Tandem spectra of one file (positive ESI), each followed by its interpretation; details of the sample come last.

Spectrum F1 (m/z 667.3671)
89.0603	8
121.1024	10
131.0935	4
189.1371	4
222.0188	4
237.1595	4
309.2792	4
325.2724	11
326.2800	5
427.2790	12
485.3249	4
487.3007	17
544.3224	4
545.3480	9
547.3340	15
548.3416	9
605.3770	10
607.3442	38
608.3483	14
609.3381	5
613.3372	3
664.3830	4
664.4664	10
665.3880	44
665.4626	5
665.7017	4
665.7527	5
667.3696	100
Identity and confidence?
Losses from the precursor: C2H4O2 to 607.3442, C6H12O6 to 487.3007. Low-mass fragments fit 89.0603 C4H9O2+. Commonly read as 89.0603 (polyethylene glycol unit), though other structures fit. tR 6.7 min.

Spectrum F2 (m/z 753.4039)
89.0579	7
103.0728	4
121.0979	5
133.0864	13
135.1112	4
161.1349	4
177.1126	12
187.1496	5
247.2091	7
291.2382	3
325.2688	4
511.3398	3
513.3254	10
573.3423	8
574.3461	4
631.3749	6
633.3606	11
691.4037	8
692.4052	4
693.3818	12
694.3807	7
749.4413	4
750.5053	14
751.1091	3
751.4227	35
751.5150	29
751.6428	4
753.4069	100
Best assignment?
Losses from the precursor: C2H4O2 to 693.3818, C6H12O6 to 573.3423. Low-mass fragments fit 133.0864 C6H13O3+. Commonly read as 133.0864 (polyethylene glycol unit), though other structures fit. tR 6.7 min.

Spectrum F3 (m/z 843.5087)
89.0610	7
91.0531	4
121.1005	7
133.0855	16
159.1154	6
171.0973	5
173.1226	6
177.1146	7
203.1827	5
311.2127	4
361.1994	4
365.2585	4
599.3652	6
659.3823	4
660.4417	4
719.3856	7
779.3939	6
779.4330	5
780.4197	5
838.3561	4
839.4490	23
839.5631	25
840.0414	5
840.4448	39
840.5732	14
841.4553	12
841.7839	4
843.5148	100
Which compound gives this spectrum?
Low-mass fragments fit 121.1005 C9H13+. tR 6.7 min.

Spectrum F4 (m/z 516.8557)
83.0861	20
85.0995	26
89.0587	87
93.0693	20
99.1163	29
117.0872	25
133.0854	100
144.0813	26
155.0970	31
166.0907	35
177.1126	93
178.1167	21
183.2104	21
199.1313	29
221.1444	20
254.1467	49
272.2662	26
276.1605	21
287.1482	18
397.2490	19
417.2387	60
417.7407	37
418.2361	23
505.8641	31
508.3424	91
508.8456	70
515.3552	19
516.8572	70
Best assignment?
Low-mass fragments fit 144.0813 C10H10N+, 99.1163 C7H15+, 93.0693 C7H9+, 89.0587 C4H9O2+, 83.0861 C6H11+. Commonly read as 89.0587 (polyethylene glycol unit), though other structures fit. tR 6.7 min.

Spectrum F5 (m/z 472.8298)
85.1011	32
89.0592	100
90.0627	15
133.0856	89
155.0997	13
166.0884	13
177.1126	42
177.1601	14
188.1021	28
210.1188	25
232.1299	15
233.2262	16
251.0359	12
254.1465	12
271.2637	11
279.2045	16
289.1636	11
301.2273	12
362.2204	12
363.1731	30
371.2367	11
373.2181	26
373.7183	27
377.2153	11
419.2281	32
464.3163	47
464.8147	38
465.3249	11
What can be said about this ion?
Low-mass fragments fit 89.0592 C4H9O2+, 85.1011 C6H13+. Commonly read as 89.0592 (polyethylene glycol unit), though other structures fit. tR 6.7 min.

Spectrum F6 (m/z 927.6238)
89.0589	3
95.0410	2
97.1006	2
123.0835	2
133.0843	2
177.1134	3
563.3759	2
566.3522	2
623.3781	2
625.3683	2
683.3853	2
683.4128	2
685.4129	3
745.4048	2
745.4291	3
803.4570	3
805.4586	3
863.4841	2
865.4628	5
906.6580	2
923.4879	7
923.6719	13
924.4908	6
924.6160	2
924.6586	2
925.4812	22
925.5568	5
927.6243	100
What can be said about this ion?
Low-mass fragments fit 97.1006 C7H13+, 89.0589 C4H9O2+. tR 6.7 min.

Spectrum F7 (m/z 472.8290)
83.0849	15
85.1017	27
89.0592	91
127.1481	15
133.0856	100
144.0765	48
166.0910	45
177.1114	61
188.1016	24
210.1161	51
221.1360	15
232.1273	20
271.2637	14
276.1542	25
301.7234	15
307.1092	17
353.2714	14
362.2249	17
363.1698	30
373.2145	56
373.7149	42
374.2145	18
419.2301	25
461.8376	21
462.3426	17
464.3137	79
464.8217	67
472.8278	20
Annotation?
Low-mass fragments fit 127.1481 C9H19+, 89.0592 C4H9O2+, 85.1017 C6H13+, 83.0849 C6H11+. Commonly read as 89.0592 (polyethylene glycol unit), though other structures fit. tR 6.8 min.

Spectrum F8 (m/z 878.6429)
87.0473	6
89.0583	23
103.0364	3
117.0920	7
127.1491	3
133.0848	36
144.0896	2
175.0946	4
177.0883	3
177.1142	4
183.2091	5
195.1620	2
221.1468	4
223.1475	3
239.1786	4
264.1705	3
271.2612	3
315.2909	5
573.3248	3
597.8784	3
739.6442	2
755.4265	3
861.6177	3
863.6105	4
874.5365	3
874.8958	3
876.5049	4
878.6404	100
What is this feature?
Best ion formula, uncertain: C43H92NO16+. A better scan would help confirm this. tR 6.8 min.

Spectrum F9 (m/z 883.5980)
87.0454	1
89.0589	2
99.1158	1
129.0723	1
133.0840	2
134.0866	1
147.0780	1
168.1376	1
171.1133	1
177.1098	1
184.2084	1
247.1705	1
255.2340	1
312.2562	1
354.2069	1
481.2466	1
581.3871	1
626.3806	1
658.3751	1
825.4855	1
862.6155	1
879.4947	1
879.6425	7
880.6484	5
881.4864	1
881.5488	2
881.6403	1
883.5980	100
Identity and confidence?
Best ion formula, uncertain: C43H88NaO16+. Another ion of the same compound would help confirm this. tR 6.8 min.

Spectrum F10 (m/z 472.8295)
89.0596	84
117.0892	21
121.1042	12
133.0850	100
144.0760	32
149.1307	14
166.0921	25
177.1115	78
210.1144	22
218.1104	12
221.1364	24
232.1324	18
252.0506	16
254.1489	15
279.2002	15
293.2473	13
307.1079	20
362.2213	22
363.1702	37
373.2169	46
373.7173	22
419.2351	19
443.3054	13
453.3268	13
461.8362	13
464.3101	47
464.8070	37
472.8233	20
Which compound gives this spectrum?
Low-mass fragments fit 144.0760 C5H10N3O2+, 89.0596 C4H9O2+. Commonly read as 89.0596 (polyethylene glycol unit), though other structures fit. tR 6.8 min.

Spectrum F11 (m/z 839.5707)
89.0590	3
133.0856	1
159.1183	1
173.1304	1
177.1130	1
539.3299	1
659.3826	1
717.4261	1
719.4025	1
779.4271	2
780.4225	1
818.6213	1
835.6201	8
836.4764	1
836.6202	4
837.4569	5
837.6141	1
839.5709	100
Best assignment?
Best ion formula, uncertain: C41H84NaO15+. Another ion of the same compound would help confirm this. tR 6.8 min.

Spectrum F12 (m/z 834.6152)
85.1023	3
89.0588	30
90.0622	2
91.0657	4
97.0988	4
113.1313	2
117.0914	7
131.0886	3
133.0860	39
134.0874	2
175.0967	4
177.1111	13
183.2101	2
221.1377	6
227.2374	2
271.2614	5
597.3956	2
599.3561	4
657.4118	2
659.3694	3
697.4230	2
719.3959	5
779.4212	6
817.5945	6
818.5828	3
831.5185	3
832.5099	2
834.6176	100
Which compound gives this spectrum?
Best ion formula, uncertain: C41H88NO15+. tR 6.8 min.
Peak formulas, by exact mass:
89.0588 = C4H9O2+
113.1313 = C8H17+
117.0914 = C6H13O2+
133.0860 = C6H13O3+
175.0967 = C8H15O4+
183.2101 = C13H27+
221.1377 = C10H21O5+
227.2374 = C15H31O+
271.2614 = C17H35O2+
818.5828 = C40H84NO15+ loss of CH4
834.6176 = C41H88NO15+ precursor
Possible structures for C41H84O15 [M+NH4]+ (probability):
0.32 CCCCCCCCCCCCCOCCOCCOCCOCCOCCOCCOCCOCCOCCOCCOCCOCCOCCOCCO
0.05 CC(C)CCCCCCCCCCOCCOCCOCCOCCOCCOCCOCCOCCOCCOCCOCCOCCOCCOCCO
0.63 none of these

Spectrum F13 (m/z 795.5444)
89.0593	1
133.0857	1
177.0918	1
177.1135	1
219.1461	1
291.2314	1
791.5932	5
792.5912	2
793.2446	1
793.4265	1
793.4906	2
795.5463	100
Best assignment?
Best ion formula, uncertain: C39H80NaO14+. Another ion of the same compound would help confirm this. tR 6.8 min.

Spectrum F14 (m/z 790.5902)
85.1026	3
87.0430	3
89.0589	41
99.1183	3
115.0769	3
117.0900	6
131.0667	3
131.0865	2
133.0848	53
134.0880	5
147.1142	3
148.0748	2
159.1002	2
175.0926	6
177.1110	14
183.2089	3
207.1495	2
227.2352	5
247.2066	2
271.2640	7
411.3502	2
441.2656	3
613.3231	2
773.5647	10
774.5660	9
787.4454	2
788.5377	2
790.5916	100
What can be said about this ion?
Ion C39H84NO14+, likely [M+NH4]+ of C39H80O14; structure open. Class: Organooxygen compounds. tR 6.8 min.
Peak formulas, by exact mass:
87.0430 = C4H7O2+
89.0589 = C4H9O2+
117.0900 = C6H13O2+
133.0848 = C6H13O3+
159.1002 = C8H15O3+
227.2352 = C15H31O+
247.2066 = C17H27O+
271.2640 = C17H35O2+
773.5647 = C39H81O14+ loss of NH3
790.5916 = C39H84NO14+ precursor
Possible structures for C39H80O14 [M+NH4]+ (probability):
0.37 CCCCCCCCCCCCCOCCOCCOCCOCCOCCOCCOCCOCCOCCOCCOCCOCCOCCO
0.06 CC(C)CCCCCCCCCCOCCOCCOCCOCCOCCOCCOCCOCCOCCOCCOCCOCCOCCO
0.57 none of these

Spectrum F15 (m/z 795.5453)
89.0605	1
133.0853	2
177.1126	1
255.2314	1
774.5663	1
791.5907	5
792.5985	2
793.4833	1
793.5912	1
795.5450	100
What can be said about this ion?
The ion is C39H80NaO14+. Another ion of the same compound would help confirm this. tR 6.8 min.

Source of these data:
Sample origin: Homo sapiens
Acquired on: maXis
Study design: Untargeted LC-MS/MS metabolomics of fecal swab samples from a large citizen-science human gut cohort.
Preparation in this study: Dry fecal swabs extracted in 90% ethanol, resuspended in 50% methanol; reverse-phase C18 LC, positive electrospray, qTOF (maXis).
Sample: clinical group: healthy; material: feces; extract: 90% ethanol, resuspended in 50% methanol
Data set: AmericanGut3K dataset
Keywords: Fecal
MassIVE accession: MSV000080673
